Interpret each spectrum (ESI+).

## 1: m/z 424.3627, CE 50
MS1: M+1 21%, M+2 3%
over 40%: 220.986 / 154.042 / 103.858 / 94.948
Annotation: Best ion formula, uncertain: C22H50NO6+. A better scan would help confirm this. Some main peaks are unassigned, so the spectrum may be mixed. Elutes at 352 s.

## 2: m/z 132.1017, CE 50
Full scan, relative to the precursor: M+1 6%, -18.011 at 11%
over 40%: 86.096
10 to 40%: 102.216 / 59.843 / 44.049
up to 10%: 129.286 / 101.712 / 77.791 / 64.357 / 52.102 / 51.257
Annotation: Tentatively Leucine, CC(C)CC(N)C(=O)O or a related isomer (C6H13NO2, [M+H]+). A better scan would help confirm this. Confidence 0.61. Elutes at 351 s.
Annotated peaks: 86.096: C5H12N+ (loss of CH2O2) | 44.049: C2H6N+ (loss of C4H8O2)
Possible structures for C6H13NO2 [M+H]+ (probability): Leucine, CC(C)CC(N)C(=O)O 0.61 | other 0.39

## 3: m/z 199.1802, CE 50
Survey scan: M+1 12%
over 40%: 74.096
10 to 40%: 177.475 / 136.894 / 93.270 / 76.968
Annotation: Composition C11H23N2O+; not identified further. Confidence 0.93. Elutes at 351 s.
Annotated peaks: 74.096: C4H12N+

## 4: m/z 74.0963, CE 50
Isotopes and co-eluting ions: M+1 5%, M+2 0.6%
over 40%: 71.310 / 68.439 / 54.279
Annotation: Composition C4H12N+; not identified further. A better scan would help confirm this. Some main peaks are unassigned, so the spectrum may be mixed. Elutes at 351 s.

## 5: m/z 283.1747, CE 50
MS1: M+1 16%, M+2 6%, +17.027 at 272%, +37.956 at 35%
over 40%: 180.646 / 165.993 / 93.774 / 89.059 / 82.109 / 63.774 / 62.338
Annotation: Best ion formula, uncertain: C12H27O7+. A better scan would help confirm this. Some main peaks are unassigned, so the spectrum may be mixed. Elutes at 352 s.

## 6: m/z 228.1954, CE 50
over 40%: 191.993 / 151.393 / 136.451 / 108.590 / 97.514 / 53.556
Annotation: Composition C13H26NO2+; not identified further. A better scan would help confirm this. Some main peaks are unassigned, so the spectrum may be mixed. The spectrum may be mixed. Elutes at 353 s.

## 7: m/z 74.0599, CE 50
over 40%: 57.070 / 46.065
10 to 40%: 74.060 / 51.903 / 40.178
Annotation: Composition C3H8NO+; not identified further. Confidence 0.99. The spectrum may be mixed. Elutes at 352 s.
Annotated peaks: 74.060: C3H8NO+ (precursor) | 46.065: C2H8N+ (loss of CO)
Possible structures for C3H7NO [M+H]+ (probability): Dimethylformamide, CN(C)C=O 0.07 | N-Methylacetamide, CNC(C)=O 0.04 | 2-methyloxiran-2-amine, CC1(N)CO1 0.03 | Propanamide, CCC(N)=O 0.03 | other 0.83

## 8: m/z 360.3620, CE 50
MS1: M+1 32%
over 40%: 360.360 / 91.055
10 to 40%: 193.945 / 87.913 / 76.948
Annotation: Composition C25H46N+; not identified further. A better scan would help confirm this. Elutes at 351 s.

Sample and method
Acquired on: Thermo Orbitrap Exploris 240
Sample metadata: run type: blank
Project: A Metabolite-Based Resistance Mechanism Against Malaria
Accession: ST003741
